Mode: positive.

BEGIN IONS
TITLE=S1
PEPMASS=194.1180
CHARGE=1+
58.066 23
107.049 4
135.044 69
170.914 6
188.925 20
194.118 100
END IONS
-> [M]+ of C11H16NO2; a weak lead is (4-carboxyphenyl)methyl-trimethylazanium, C[N+](C)(C)Cc1ccc(C(=O)O)cc1 or something close to it. Observed at 0.0 min.
Assigned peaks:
  58.066 C3H8N+
  107.049 C7H7O+
  135.044 C8H7O2+
  194.118 C11H16NO2+ precursor
Candidates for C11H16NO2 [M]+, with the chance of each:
  (4-carboxyphenyl)methyl-trimethylazanium, C[N+](C)(C)Cc1ccc(C(=O)O)cc1 (0.39)
  (3-carboxyphenyl)methyl-trimethylazanium, C[N+](C)(C)Cc1cccc(C(=O)O)c1 (0.03)
  other (0.58)

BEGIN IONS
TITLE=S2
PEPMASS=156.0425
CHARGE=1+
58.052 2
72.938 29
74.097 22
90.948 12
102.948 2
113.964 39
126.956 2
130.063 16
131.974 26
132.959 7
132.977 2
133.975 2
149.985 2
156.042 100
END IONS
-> Likely inorganic or metal-containing ion. A better scan would help confirm this. Observed at 0.1 min.

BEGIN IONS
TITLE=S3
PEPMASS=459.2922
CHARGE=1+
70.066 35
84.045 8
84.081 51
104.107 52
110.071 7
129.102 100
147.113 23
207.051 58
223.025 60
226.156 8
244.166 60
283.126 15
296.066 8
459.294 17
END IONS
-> Best ion formula, uncertain: C20H39N6O6+. Another ion of the same compound would help confirm this. Observed at 0.2 min.
Assigned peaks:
  70.066 C4H8N+
  84.045 C4H6NO+
  84.081 C5H10N+
  104.107 C5H14NO+
  110.071 C5H8N3+
  129.102 C6H13N2O+
  147.113 C6H15N2O2+
  207.051 C8H7N4O3+
  244.166 C11H22N3O3+
  459.294 C20H39N6O6+ precursor

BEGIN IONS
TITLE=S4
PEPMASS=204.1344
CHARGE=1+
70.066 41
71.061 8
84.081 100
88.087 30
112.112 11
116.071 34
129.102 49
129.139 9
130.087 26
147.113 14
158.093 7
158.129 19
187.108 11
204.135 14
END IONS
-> [M+H]+ of C8H17N3O3; probably GK dipeptide, NCCCCC(NC(=O)CN)C(=O)O or a near isomer. Observed at 0.2 min.
Assigned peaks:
  70.066 C4H8N+
  71.061 C3H7N2+
  84.081 C5H10N+
  88.087 C3H10N3+
  112.112 C7H14N+
  116.071 C5H10NO2+
  129.102 C6H13N2O+
  129.139 C7H17N2+
  130.087 C6H12NO2+
  147.113 C6H15N2O2+
  158.093 C6H12N3O2+
  158.129 C7H16N3O+
  187.108 C8H15N2O3+
  204.135 C8H18N3O3+ precursor
Candidates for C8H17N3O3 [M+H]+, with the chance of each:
  GK dipeptide, NCCCCC(NC(=O)CN)C(=O)O (0.73)
  other (0.27)

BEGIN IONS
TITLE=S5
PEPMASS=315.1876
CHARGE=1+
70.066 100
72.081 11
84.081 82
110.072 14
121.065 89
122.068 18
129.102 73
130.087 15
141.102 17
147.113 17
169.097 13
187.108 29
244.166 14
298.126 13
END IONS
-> Ranked ion formulas (unconfirmed): C19H24FN2O+ (57% of fragment height). The first would be C19H23FN2O as [M+H]+. If C19H24FN2O+: peaks explained: 141.102 C7H13N2O+, 129.102 C6H13N2O+, 121.065 C8H9O+, 84.081 C5H10N+, 72.081 C4H10N+, 70.066 C4H8N+. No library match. Observed at 0.2 min.

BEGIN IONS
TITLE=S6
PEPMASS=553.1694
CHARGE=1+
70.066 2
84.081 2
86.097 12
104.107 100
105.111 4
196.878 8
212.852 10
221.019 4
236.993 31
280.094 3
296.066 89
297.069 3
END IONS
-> Low-mass fragments fit 104.107 C5H14NO+, 86.097 C5H12N+. No formula scored well. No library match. Observed at 0.3 min.

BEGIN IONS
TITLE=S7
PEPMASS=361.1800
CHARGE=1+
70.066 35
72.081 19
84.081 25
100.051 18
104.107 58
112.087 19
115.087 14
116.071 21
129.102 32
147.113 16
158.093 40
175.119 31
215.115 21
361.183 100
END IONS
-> Low-mass fragments fit 158.093 C6H12N3O2+, 147.113 C6H15N2O2+, 129.102 C6H13N2O+, 116.071 C5H10NO2+, 115.087 C5H11N2O+, 112.087 C5H10N3+, 104.107 C5H14NO+, 100.051 C3H6N3O+, 84.081 C5H10N+, 72.081 C4H10N+, 70.066 C4H8N+. No formula scored well. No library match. Observed at 0.3 min.

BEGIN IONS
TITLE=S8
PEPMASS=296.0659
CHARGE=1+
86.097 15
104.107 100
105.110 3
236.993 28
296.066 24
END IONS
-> [M+K]+ of C8H20NO6P, probably Glycero-3-phosphocholine, C[N+](C)(C)CCOP(=O)([O-])OCC(O)CO. Class: Glycerophospholipids. Observed at 0.3 min.
Assigned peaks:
  86.097 C5H12N+
  104.107 C5H14NO+ choline
  236.993 C5H11KO6P+
  296.066 C8H20KNO6P+ precursor
Candidates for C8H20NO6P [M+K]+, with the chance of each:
  Glycero-3-phosphocholine, C[N+](C)(C)CCOP(=O)([O-])OCC(O)CO (0.87)
  other (0.13)

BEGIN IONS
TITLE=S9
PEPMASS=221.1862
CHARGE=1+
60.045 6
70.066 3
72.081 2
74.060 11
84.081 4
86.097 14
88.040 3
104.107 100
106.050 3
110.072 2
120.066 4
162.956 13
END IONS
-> Ranked ion formulas (unconfirmed): C10H25N2O3+ (75% of fragment height). If C10H25N2O3+: main product ions: 104.107 C5H14NO+, 86.097 C5H12N+, 84.081 C5H10N+, 74.060 C3H8NO+, 60.045 C2H6NO+. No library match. Observed at 0.3 min.

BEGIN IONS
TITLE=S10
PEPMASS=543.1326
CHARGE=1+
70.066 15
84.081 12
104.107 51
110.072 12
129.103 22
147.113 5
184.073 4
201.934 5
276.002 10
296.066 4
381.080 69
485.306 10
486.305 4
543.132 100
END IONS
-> Mass differences fit C6H10O5 to 381.080. Low-mass fragments fit 147.113 C6H15N2O2+, 129.103 C6H13N2O+, 110.072 C5H8N3+, 104.107 C5H14NO+, 84.081 C5H10N+, 70.066 C4H8N+. Ranked ion formulas (unconfirmed): C17H28N4O14P+ (85% of fragment height). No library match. Observed at 0.3 min.

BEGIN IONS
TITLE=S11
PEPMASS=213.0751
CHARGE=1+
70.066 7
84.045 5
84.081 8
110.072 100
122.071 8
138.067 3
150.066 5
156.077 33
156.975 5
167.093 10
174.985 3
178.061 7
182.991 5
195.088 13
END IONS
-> [M+K]+ of C6H14N4O2; a weak lead is Arginine, NC(N)=NCCCC(N)C(=O)O or something close to it. Observed at 0.3 min.
Assigned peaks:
  70.066 C4H8N+
  84.045 C4H6NO+
  84.081 C5H10N+
  110.072 C5H8N3+
  122.071 C6H8N3+
  156.077 C6H10N3O2+
Candidates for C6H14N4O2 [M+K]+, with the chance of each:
  Arginine, NC(N)=NCCCC(N)C(=O)O (0.34)
  other (0.66)

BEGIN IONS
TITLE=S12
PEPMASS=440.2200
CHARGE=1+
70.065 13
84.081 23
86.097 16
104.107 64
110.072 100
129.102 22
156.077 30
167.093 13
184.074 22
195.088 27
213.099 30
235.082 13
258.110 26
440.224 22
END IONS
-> Low-mass fragments fit 167.093 C7H11N4O+, 156.077 C6H10N3O2+, 129.102 C6H13N2O+, 110.072 C5H8N3+, 104.107 C5H14NO+, 86.097 C5H12N+, 84.081 C5H10N+, 70.065 C4H8N+. No formula scored well. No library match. Observed at 0.3 min.

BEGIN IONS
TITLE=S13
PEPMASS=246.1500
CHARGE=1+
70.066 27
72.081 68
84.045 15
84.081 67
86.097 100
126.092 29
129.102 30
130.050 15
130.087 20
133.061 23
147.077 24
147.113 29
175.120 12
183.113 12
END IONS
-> Low-mass fragments fit 126.092 C7H12NO+, 86.097 C5H12N+, 84.081 C5H10N+, 84.045 C4H6NO+, 72.081 C4H10N+, 70.066 C4H8N+. Ranked ion formulas (unconfirmed): C15H20NO2+ (51% of fragment height). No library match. Observed at 0.3 min.

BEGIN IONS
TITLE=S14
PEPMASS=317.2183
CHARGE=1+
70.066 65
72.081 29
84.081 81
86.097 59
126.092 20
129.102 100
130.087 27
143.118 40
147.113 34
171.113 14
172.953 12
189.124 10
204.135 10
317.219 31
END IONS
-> [M+H]+ of C14H28N4O4; a weak lead is isoleucylglycyllysine, CCC(C)C(N)C(=O)NCC(=O)NC(CCCCN)C(=O)O or something close to it. Class: Polypeptides. Observed at 0.3 min.
Assigned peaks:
  70.066 C4H8N+
  72.081 C4H10N+
  84.081 C5H10N+
  86.097 C5H12N+
  126.092 C7H12NO+
  129.102 C6H13N2O+
  130.087 C6H12NO2+
  143.118 C7H15N2O+
  147.113 C6H15N2O2+
  171.113 C8H15N2O2+
  189.124 C8H17N2O3+
  204.135 C8H18N3O3+
  317.219 C14H29N4O4+ precursor
Candidates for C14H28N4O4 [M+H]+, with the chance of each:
  leucylglycyllysine, CC(C)CC(N)C(=O)NCC(=O)NC(CCCCN)C(=O)O (0.09)
  isoleucylglycyllysine, CCC(C)C(N)C(=O)NCC(=O)NC(CCCCN)C(=O)O (0.07)
  glycylisoleucyllysine, CCC(C)C(NC(=O)CN)C(=O)NC(CCCCN)C(=O)O (0.04)
  other (0.80)

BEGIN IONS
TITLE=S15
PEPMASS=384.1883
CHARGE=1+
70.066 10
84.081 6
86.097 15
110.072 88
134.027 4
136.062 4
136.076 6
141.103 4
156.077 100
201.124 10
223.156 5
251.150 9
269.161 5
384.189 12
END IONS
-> [M+H]+ of C16H25N5O6; a weak lead is CC(C)CC(NC(=O)C(Cc1cnc[nH]1)NC(=O)C(N)CC(=O)O)C(=O)O or something close to it. Observed at 0.3 min.
Assigned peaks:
  70.066 C4H8N+
  84.081 C5H10N+
  86.097 C5H12N+
  110.072 C5H8N3+
  136.076 C8H10NO+
  156.077 C6H10N3O2+
  201.124 C9H17N2O3+
  223.156 C11H19N4O+
  269.161 C12H21N4O3+
  384.189 C16H26N5O6+ precursor

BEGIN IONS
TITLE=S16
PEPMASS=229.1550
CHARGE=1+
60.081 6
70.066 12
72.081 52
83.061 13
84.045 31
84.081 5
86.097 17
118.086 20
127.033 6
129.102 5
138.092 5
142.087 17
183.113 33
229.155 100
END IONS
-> [M]+ of C11H21N2O3, probably Tmap, CC(C(=O)N1CCCC1C(=O)[O-])[N+](C)(C)C. Class: Carboxylic acids and derivatives. Observed at 0.4 min.
Assigned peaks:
  60.081 C3H10N+ protonated trimethylamine
  70.066 C4H8N+ pyrrolinium (proline/pyrrolidine immonium)
  72.081 C4H10N+
  83.061 C4H7N2+
  84.045 C4H6NO+
  84.081 C5H10N+
  86.097 C5H12N+
  118.086 C5H12NO2+
  129.102 C6H13N2O+
  138.092 C8H12NO+
  142.087 C7H12NO2+
  183.113 C9H15N2O2+
  229.155 C11H21N2O3+ precursor
Candidates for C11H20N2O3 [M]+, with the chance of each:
  Tmap, CC(C(=O)N1CCCC1C(=O)[O-])[N+](C)(C)C (0.72)
  other (0.28)

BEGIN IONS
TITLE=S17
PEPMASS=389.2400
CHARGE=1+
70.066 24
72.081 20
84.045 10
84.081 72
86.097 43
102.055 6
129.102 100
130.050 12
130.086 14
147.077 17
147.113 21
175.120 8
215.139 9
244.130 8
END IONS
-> [M+H]+ of C17H32N4O6; a weak lead is glutamylleucyllysine, CC(C)CC(NC(=O)C(N)CCC(=O)O)C(=O)NC(CCCCN)C(=O)O or something close to it. Class: Polypeptides. Observed at 0.4 min.
Assigned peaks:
  70.066 C4H8N+
  72.081 C4H10N+
  84.045 C4H6NO+
  84.081 C5H10N+
  86.097 C5H12N+
  102.055 C4H8NO2+
  129.102 C6H13N2O+
  130.050 C5H8NO3+
  130.086 C6H12NO2+
  147.077 C5H11N2O3+
  147.113 C6H15N2O2+
  175.120 C6H15N4O2+
  215.139 C10H19N2O3+
  244.130 C10H18N3O4+
Candidates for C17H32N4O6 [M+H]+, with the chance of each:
  glutamylleucyllysine, CC(C)CC(NC(=O)C(N)CCC(=O)O)C(=O)NC(CCCCN)C(=O)O (0.21)
  leucylglutamyllysine, CC(C)CC(N)C(=O)NC(CCC(=O)O)C(=O)NC(CCCCN)C(=O)O (0.09)
  glutamylisoleucyllysine, CCC(C)C(NC(=O)C(N)CCC(=O)O)C(=O)NC(CCCCN)C(=O)O (0.06)
  IEK, CCC(C)C(N)C(=O)NC(CCC(=O)O)C(=O)NC(CCCCN)C(=O)O (0.04)
  other (0.60)

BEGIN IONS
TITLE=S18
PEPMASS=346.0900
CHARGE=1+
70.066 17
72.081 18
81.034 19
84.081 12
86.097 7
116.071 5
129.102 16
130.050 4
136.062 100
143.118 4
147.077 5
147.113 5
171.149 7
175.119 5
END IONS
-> [M+H]+ of C11H16N5O6P; a weak lead is COP(=O)(O)OCC1OC(n2cnc3c(N)ncnc32)CC1O or something close to it. Class: Purine nucleotides. Observed at 0.4 min.
Assigned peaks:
  70.066 C4H8N+
  72.081 C4H10N+
  81.034 C5H5O+
  84.081 C5H10N+
  86.097 C5H12N+
  116.071 C5H10NO2+
  129.102 C6H13N2O+
  130.050 C5H8NO3+
  136.062 C5H6N5+
  147.077 C5H11N2O3+
Candidates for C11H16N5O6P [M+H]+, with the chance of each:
  COP(=O)(O)OCC1OC(n2cnc3c(N)ncnc32)CC1O (0.13)
  COC1CC(n2cnc3c(N)ncnc32)OC1COP(=O)(O)O (0.13)
  other (0.74)

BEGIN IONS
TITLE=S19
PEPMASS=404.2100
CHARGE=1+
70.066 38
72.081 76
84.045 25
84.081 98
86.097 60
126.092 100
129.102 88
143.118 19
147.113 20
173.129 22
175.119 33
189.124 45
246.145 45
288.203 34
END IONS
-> Low-mass fragments fit 173.129 C8H17N2O2+, 147.113 C6H15N2O2+, 143.118 C7H15N2O+, 129.102 C6H13N2O+, 126.092 C7H12NO+, 86.097 C5H12N+, 84.081 C5H10N+, 84.045 C4H6NO+, 72.081 C4H10N+, 70.066 C4H8N+. No formula scored well. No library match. Observed at 0.4 min.

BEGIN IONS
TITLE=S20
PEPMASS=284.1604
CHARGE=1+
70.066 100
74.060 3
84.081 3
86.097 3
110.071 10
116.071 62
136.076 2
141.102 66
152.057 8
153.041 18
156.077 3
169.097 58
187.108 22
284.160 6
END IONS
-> [M+H]+ of C13H21N3O4; a weak lead is Pro-Ala-Pro, CC(NC(=O)C1CCCN1)C(=O)N1CCCC1C(=O)O or something close to it. Class: Polypeptides. Observed at 0.4 min.
Assigned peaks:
  70.066 C4H8N+
  110.071 C5H8N3+
  116.071 C5H10NO2+
  141.102 C7H13N2O+
  169.097 C8H13N2O2+
  187.108 C8H15N2O3+
  284.160 C13H22N3O4+ precursor
Candidates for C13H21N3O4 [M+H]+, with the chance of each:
  Pro-Ala-Pro, CC(NC(=O)C1CCCN1)C(=O)N1CCCC1C(=O)O (0.66)
  other (0.34)

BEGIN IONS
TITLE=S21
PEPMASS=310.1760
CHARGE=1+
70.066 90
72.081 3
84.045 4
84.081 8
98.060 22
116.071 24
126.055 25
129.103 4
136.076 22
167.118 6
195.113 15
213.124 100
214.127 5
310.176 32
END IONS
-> [M+H]+ of C15H23N3O4; probably Pro-Pro-Pro, O=C(O)C1CCCN1C(=O)C1CCCN1C(=O)C1CCCN1 or a near isomer. Class: Polypeptides. Observed at 0.4 min.
Assigned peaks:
  70.066 C4H8N+
  84.081 C5H10N+
  98.060 C5H8NO+
  116.071 C5H10NO2+
  126.055 C6H8NO2+
  129.103 C6H13N2O+
  136.076 C8H10NO+
  167.118 C9H15N2O+
  195.113 C10H15N2O2+
  213.124 C10H17N2O3+
  310.176 C15H24N3O4+ precursor
Candidates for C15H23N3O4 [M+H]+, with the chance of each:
  Pro-Pro-Pro, O=C(O)C1CCCN1C(=O)C1CCCN1C(=O)C1CCCN1 (0.78)
  other (0.22)

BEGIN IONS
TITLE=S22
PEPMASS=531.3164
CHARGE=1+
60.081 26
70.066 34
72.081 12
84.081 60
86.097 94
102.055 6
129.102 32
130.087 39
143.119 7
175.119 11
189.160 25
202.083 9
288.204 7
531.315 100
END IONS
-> Low-mass fragments fit 143.119 C7H15N2O+, 130.087 C6H12NO2+, 129.102 C6H13N2O+, 102.055 C4H8NO2+, 86.097 C5H12N+, 84.081 C5H10N+, 72.081 C4H10N+, 70.066 C4H8N+, 60.081 C3H10N+. No formula scored well. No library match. Observed at 0.4 min.

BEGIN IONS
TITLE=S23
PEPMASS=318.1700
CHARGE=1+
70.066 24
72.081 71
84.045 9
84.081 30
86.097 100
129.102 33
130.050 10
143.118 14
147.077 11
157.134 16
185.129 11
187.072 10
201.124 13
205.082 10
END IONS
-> Low-mass fragments fit 157.134 C8H17N2O+, 143.118 C7H15N2O+, 130.050 C5H8NO3+, 129.102 C6H13N2O+, 86.097 C5H12N+, 84.081 C5H10N+, 84.045 C4H6NO+, 72.081 C4H10N+, 70.066 C4H8N+. No formula scored well. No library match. Observed at 0.4 min.

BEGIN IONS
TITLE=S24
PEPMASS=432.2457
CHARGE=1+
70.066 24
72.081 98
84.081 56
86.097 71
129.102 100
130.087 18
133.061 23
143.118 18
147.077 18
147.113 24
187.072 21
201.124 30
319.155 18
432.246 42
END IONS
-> Best ion formula, uncertain: C18H34N5O7+. Observed at 0.4 min.
Assigned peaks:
  70.066 C4H8N+
  72.081 C4H10N+
  84.081 C5H10N+
  86.097 C5H12N+
  129.102 C6H13N2O+
  130.087 C6H12NO2+
  133.061 C4H9N2O3+
  143.118 C7H15N2O+
  147.077 C5H11N2O3+
  147.113 C6H15N2O2+
  187.072 C7H11N2O4+
  201.124 C9H17N2O3+
  432.246 C18H34N5O7+ precursor

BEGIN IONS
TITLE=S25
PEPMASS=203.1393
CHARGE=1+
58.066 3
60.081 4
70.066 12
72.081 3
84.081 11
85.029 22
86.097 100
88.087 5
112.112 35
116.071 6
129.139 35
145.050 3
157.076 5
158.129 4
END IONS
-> C9H19N2O3+; most likely C9H18N2O3 as [M+H]+. No structure assigned. Observed at 0.4 min.
Assigned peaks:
  70.066 C4H8N+
  84.081 C5H10N+
  85.029 C4H5O2+
  86.097 C5H12N+
  112.112 C7H14N+
  116.071 C5H10NO2+
  129.139 C7H17N2+

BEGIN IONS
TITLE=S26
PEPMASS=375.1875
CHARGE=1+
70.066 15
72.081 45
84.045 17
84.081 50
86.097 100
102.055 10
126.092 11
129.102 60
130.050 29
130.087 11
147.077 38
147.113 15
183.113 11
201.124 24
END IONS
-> [M+H]+ of C15H26N4O7; a weak lead is Asp-Leu-Gln, CC(C)CC(NC(=O)C(N)CC(=O)O)C(=O)NC(CCC(N)=O)C(=O)O or something close to it. Observed at 0.4 min.
Assigned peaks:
  70.066 C4H8N+
  72.081 C4H10N+
  84.045 C4H6NO+
  84.081 C5H10N+
  86.097 C5H12N+
  102.055 C4H8NO2+
  126.092 C7H12NO+
  129.102 C6H13N2O+
  130.050 C5H8NO3+
  130.087 C6H12NO2+
  147.077 C5H11N2O3+
  147.113 C6H15N2O2+
  183.113 C9H15N2O2+
  201.124 C9H17N2O3+

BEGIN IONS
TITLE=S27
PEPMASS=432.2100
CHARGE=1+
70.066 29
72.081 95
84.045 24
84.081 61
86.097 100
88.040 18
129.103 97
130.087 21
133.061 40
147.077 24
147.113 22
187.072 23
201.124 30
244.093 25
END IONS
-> C17H30N5O8+; most likely C17H29N5O8 as [M+H]+. No structure assigned. A better scan would help confirm this. Observed at 0.4 min.
Assigned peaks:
  70.066 C4H8N+
  72.081 C4H10N+
  84.045 C4H6NO+
  84.081 C5H10N+
  86.097 C5H12N+
  88.040 C3H6NO2+
  129.103 C6H13N2O+
  130.087 C6H12NO2+
  133.061 C4H9N2O3+
  147.077 C5H11N2O3+
  147.113 C6H15N2O2+
  187.072 C7H11N2O4+
  201.124 C9H17N2O3+
  244.093 C9H14N3O5+
Candidates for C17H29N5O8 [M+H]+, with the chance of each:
  CC(NC(=O)C(CCC(N)=O)NC(=O)C(N)CC(=O)O)C(=O)NC(C(=O)O)C(C)C (in silico) (0.12)
  other (0.88)

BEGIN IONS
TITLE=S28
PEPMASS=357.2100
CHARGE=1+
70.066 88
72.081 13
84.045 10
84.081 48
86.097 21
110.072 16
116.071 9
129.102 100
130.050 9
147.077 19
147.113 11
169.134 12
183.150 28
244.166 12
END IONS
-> Low-mass fragments fit 169.134 C9H17N2O+, 147.113 C6H15N2O2+, 147.077 C5H11N2O3+, 130.050 C5H8NO3+, 129.102 C6H13N2O+, 116.071 C5H10NO2+, 110.072 C5H8N3+, 86.097 C5H12N+, 84.081 C5H10N+, 84.045 C4H6NO+, 72.081 C4H10N+, 70.066 C4H8N+. No formula scored well. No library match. Observed at 0.4 min.

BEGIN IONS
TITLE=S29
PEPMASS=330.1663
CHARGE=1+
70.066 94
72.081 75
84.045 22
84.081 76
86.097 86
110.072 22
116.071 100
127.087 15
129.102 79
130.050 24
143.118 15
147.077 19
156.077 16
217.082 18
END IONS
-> Best ion formula, uncertain: C14H24N3O6+. Another ion of the same compound would help confirm this. Observed at 0.4 min.
Assigned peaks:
  70.066 C4H8N+
  72.081 C4H10N+
  84.045 C4H6NO+
  84.081 C5H10N+
  86.097 C5H12N+
  110.072 C5H8N3+
  116.071 C5H10NO2+
  127.087 C6H11N2O+
  129.102 C6H13N2O+
  130.050 C5H8NO3+
  143.118 C7H15N2O+
  147.077 C5H11N2O3+
  156.077 C6H10N3O2+
  217.082 C8H13N2O5+

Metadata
Source: Mus musculus
Instrument: Q Exactive
Material: duodenum
Method: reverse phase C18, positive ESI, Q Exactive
Extract: methanol-water (1:1)
Dataset: ABX 3D Mouse Plates 1-16
Tags: 3DMouse
